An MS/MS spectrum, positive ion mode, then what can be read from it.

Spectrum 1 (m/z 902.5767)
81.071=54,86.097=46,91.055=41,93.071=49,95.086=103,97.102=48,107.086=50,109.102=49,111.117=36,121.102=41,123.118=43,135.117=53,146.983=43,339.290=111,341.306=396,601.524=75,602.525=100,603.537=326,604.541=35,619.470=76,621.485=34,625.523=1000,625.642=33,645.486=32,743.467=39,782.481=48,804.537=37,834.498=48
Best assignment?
C47H85NO13P+; most likely C47H81O13P as [M+NH4]+. No structure assigned. A better scan would help confirm this. tR 494 s. CE 25.
Assigned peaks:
- 81.071 = C6H9+
- 91.055 = C7H7+
- 93.071 = C7H9+
- 95.086 = C7H11+
- 97.102 = C7H13+
- 107.086 = C8H11+
- 109.102 = C8H13+
- 121.102 = C9H13+
- 123.118 = C9H15+
- 135.117 = C10H15+
- 601.524 = C39H69O4+

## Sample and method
Organism or sample type: Mus musculus
MS platform: Thermo Q Exactive Plus Orbitrap
Treatment: normal diet
Method: positive mode, reversed phase C18
Material: liver
Genotype: LBP overexpression knock-in (LBP KI/KI)
Time: 16 weeks
Run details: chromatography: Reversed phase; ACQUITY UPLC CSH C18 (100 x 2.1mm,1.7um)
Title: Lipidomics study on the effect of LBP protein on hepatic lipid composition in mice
